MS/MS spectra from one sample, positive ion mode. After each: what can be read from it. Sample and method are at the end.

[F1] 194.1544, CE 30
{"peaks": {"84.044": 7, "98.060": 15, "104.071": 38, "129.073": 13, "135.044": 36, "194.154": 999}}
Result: Tentative composition C12H20NO+. This spectrum alone may not be enough to confirm it. RT 5.8 min.

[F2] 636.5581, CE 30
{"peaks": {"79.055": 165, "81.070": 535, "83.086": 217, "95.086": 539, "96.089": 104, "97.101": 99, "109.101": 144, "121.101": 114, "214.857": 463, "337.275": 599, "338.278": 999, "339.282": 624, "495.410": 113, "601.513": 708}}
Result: Composition C39H74NO5+; not identified further. RT 5.8 min.

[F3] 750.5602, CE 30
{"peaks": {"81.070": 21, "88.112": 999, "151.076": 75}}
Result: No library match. No formula scored well. Low-mass fragments fit 151.076 C9H11O2+, 88.112 C5H14N+. RT 5.9 min.

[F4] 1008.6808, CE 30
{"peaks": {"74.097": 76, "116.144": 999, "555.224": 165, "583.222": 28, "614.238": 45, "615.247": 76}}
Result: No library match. No formula scored well. Low-mass fragments fit 116.144 C7H18N+, 74.097 C4H12N+. RT 6.2 min.

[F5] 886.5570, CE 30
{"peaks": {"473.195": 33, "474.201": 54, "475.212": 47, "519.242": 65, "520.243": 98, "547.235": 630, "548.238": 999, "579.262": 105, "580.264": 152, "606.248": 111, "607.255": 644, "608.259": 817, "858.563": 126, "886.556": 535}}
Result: Tentative composition C55H73N4O6+. What was isolated is the M+1 isotope of that ion. RT 6.2 min.

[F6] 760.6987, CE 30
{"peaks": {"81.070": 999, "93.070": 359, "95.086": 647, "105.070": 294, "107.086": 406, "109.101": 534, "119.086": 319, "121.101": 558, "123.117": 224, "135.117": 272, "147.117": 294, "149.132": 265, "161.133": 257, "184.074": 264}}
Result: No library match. No formula scored well. Low-mass fragments fit 161.133 C12H17+, 149.132 C11H17+, 147.117 C11H15+, 135.117 C10H15+, 123.117 C9H15+, 119.086 C9H11+, 109.101 C8H13+, 107.086 C8H11+, 105.070 C8H9+, 95.086 C7H11+, 93.070 C7H9+, 81.070 C6H9+. RT 6.3 min.

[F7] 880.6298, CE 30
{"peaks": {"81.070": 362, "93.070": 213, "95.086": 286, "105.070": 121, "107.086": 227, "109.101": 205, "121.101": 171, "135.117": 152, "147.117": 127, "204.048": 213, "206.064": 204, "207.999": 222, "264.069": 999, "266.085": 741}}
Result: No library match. No formula scored well. Low-mass fragments fit 147.117 C11H15+, 135.117 C10H15+, 109.101 C8H13+, 107.086 C8H11+, 105.070 C8H9+, 95.086 C7H11+, 93.070 C7H9+, 81.070 C6H9+. RT 6.5 min.

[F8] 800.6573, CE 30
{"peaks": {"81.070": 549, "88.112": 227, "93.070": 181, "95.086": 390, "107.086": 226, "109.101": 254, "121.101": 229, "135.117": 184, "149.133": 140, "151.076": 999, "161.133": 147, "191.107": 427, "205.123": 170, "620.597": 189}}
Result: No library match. No formula scored well. Low-mass fragments fit 161.133 C12H17+, 151.076 C9H11O2+, 149.133 C11H17+, 135.117 C10H15+, 109.101 C8H13+, 107.086 C8H11+, 95.086 C7H11+, 93.070 C7H9+, 88.112 C5H14N+, 81.070 C6H9+. RT 6.6 min.

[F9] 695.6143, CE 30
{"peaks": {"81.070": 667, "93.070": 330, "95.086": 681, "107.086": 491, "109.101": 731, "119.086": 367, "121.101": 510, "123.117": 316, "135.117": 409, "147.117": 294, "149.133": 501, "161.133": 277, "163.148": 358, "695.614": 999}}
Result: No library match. Formula candidates: C50H79O+ (score 0.74, explains 100%). The first would be C50H78O as [M+H]+. Assuming C50H79O+: main product ions: 163.148 C12H19+, 161.133 C12H17+, 149.133 C11H17+, 147.117 C11H15+, 135.117 C10H15+, 123.117 C9H15+, 119.086 C9H11+, 109.101 C8H13+, 107.086 C8H11+, 95.086 C7H11+, 93.070 C7H9+, 81.070 C6H9+. RT 6.6 min.

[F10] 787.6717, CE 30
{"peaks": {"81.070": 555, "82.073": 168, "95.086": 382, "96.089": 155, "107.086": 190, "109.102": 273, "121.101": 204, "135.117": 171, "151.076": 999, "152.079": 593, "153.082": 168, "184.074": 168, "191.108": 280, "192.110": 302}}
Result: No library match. No formula scored well. Low-mass fragments fit 151.076 C9H11O2+, 135.117 C10H15+, 109.102 C8H13+, 107.086 C8H11+, 95.086 C7H11+, 81.070 C6H9+. RT 6.7 min.

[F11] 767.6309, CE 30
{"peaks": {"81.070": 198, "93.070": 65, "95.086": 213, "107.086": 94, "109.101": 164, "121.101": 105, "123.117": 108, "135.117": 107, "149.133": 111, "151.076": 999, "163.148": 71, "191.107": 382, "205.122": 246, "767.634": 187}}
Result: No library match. No formula scored well. Low-mass fragments fit 163.148 C12H19+, 151.076 C9H11O2+, 149.133 C11H17+, 135.117 C10H15+, 123.117 C9H15+, 109.101 C8H13+, 107.086 C8H11+, 95.086 C7H11+, 93.070 C7H9+, 81.070 C6H9+. RT 6.7 min.

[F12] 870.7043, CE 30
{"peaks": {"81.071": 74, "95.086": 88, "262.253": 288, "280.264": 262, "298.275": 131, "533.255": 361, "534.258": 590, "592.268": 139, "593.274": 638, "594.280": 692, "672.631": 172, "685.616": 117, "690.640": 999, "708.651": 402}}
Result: A weak lead: HexCer 44:2;O4, C50H95NO10, [M+H]+. RT 6.7 min.

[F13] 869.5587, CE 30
{"peaks": {"459.218": 82, "460.225": 42, "461.234": 32, "519.239": 26, "533.255": [848, "C33H33N4O3+"], "592.268": [375, "C35H36N4O5+•"], "593.276": [999, "C35H37N4O5+"]}}
Result: Tentative composition C55H73N4O5+. Confidence 0.51. RT 6.8 min.
Ranked candidates for C55H72N4O5 [M+H]+: C=Cc1c(C)c2cc3nc(c4c5[nH]c(cc6nc(cc1[nH]2)C(C)=C6CC)c(C)c5C(=O)C4C(=O)OC)C(CCC(=O)OCC=C(C)CCC=C(C)CCCC(C)CCCC(C)C)C3C (in silico), p=0.13 | something else, p=0.87

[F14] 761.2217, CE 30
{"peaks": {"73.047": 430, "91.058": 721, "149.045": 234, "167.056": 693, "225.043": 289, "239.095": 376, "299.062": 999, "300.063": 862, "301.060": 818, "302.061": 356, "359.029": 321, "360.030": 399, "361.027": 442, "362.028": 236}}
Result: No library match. No formula scored well. RT 6.9 min.

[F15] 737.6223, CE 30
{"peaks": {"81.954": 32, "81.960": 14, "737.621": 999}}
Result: Tentative composition C50H82NaO2+. This ion alone may not settle the call. RT 6.9 min.

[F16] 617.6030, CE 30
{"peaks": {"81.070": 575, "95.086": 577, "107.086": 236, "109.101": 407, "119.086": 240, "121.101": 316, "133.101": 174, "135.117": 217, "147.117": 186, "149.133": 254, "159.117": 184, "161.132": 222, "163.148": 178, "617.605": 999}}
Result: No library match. Formula candidates: C45H77+ (score 0.85, explains 96%). The first would be C45H76 as [M+H]+. Assuming C45H77+: peaks explained: 163.148 C12H19+, 161.132 C12H17+, 159.117 C12H15+, 149.133 C11H17+, 147.117 C11H15+, 135.117 C10H15+, 133.101 C10H13+, 119.086 C9H11+, 109.101 C8H13+, 107.086 C8H11+, 95.086 C7H11+, 81.070 C6H9+. RT 6.9 min.

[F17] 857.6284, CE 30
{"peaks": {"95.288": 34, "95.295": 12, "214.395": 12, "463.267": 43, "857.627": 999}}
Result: Tentative composition C53H86NaO7+. This ion alone may not settle the call. RT 6.9 min.

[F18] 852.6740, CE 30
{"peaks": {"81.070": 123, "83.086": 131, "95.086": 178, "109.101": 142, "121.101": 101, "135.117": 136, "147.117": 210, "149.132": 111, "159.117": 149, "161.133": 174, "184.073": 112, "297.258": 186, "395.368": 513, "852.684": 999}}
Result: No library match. No formula scored well. Low-mass fragments fit 161.133 C12H17+, 159.117 C12H15+, 149.132 C11H17+, 147.117 C11H15+, 135.117 C10H15+, 109.101 C8H13+, 95.086 C7H11+, 83.086 C6H11+, 81.070 C6H9+. RT 6.9 min.

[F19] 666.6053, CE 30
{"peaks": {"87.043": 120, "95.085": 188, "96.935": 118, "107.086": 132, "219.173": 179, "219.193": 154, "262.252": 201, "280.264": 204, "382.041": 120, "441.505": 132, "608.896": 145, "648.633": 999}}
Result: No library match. No formula scored well. Low-mass fragments fit 107.086 C8H11+, 95.085 C7H11+. RT 7.0 min.

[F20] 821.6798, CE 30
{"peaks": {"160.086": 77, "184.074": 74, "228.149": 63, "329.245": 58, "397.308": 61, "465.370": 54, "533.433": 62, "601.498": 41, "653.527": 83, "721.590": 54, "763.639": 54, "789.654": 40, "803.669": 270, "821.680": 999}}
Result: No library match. No formula scored well. Neutral losses: H2O to 803.669, CH4O to 789.654. RT 7.0 min.

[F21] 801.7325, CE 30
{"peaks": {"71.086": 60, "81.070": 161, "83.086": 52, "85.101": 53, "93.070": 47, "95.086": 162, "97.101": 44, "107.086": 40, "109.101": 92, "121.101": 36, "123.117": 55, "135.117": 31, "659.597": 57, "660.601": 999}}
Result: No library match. No formula scored well. Low-mass fragments fit 123.117 C9H15+, 109.101 C8H13+, 95.086 C7H11+, 85.101 C6H13+, 83.086 C6H11+, 81.070 C6H9+, 71.086 C5H11+. The spectrum may be mixed. RT 7.1 min.

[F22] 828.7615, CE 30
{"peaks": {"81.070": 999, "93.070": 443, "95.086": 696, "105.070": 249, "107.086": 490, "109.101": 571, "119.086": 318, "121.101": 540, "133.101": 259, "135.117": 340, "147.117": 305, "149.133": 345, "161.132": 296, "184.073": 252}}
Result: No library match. No formula scored well. Low-mass fragments fit 161.132 C12H17+, 149.133 C11H17+, 147.117 C11H15+, 135.117 C10H15+, 133.101 C10H13+, 119.086 C9H11+, 109.101 C8H13+, 107.086 C8H11+, 105.070 C8H9+, 95.086 C7H11+, 93.070 C7H9+, 81.070 C6H9+. RT 7.2 min.

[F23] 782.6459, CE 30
{"peaks": {"81.070": [581, "C6H9+"], "93.070": [279, "C7H9+"], "95.086": [599, "C7H11+"], "107.086": [418, "C8H11+"], "109.101": [521, "C8H13+"], "119.086": [228, "C9H11+"], "121.101": 386, "123.117": [261, "C9H15+"], "133.101": [208, "C10H13+"], "135.117": [313, "C10H15+"], "147.117": [258, "C11H15+"], "149.133": [280, "C11H17+"], "151.076": [999, "C9H11O2+"], "161.133": [214, "C12H17+"]}}
Result: Tentative composition C53H84NO3+. Confidence 0.61. RT 7.2 min.
Ranked candidates for C53H80O3 [M+NH4]+: CC(C)=CCCC(C)=CCCC(C)=CCCC(C)=CCCC(C)=CCCC(C)=CCCC(C)=CCCC(C)=CC(O)CC(C)=CCC1=CC(=O)C(C)=C(C)C1=O, p=0.14 | something else, p=0.86

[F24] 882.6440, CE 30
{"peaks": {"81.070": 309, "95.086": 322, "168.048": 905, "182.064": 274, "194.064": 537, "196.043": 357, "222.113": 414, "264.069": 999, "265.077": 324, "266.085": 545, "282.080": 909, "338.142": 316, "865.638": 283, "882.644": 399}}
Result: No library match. No formula scored well. Low-mass fragments fit 95.086 C7H11+, 81.070 C6H9+. RT 7.3 min.

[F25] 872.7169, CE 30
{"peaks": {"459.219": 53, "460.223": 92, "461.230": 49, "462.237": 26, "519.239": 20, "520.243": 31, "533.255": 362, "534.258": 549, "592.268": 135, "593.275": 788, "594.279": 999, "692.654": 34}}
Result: Tentative composition C50H98NO10+. This ion alone may not settle the call. Much of the strong signal is not assigned to this ion. The spectrum may be mixed. RT 7.4 min.

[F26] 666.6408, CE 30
{"peaks": {"71.086": [43, "C5H11+"], "81.070": [77, "C6H9+"], "83.086": 40, "95.086": [96, "C7H11+"], "109.101": 39, "262.253": [289, "C18H32N+"], "263.238": [47, "C18H31O+"], "280.264": [326, "C18H34NO+"], "298.274": [287, "C18H36NO2+"], "316.285": [133, "C18H38NO3+"], "368.389": [146, "C24H50NO+"], "630.619": [160, "C42H80NO2+"], "648.630": [999, "C42H82NO3+"], "666.641": [265, "C42H84NO4+ (precursor)"]}}
Result: A weak lead: Cer 42:1;O3, C42H83NO4, [M+H]+. Confidence 0.51. RT 7.6 min.

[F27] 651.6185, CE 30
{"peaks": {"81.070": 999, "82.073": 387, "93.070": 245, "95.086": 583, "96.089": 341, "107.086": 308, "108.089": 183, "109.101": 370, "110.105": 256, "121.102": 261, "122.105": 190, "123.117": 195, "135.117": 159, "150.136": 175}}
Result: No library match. No formula scored well. Low-mass fragments fit 135.117 C10H15+, 123.117 C9H15+, 109.101 C8H13+, 107.086 C8H11+, 95.086 C7H11+, 93.070 C7H9+, 81.070 C6H9+. RT 7.7 min.

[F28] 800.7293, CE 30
{"peaks": {"81.070": [999, "C6H9+"], "93.070": [290, "C7H9+"], "95.086": [747, "C7H11+"], "105.070": [251, "C8H9+"], "107.086": [391, "C8H11+"], "109.101": [552, "C8H13+"], "119.086": [246, "C9H11+"], "121.101": 484, "123.117": [288, "C9H15+"], "133.101": [169, "C10H13+"], "135.117": [294, "C10H15+"], "147.117": [215, "C11H15+"], "149.133": [321, "C11H17+"], "161.133": [195, "C12H17+"]}}
Result: Tentative composition C55H94NO2+. Confidence 0.50. RT 7.8 min.

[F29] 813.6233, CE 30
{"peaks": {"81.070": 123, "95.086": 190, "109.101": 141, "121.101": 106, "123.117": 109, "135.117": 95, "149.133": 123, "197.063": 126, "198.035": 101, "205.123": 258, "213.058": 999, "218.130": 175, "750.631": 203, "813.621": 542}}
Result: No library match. No formula scored well. Low-mass fragments fit 149.133 C11H17+, 135.117 C10H15+, 123.117 C9H15+, 109.101 C8H13+, 95.086 C7H11+, 81.070 C6H9+. RT 7.9 min.

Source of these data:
Organism: Arabidopsis thaliana
Mass spectrometer: Thermo Q Exactive HF hybrid Orbitrap
Material: plant tissue
Method: lipidomics, CSH C18, positive mode
Title: Arabidopsis Nit1 knockout metabolomics
Accession: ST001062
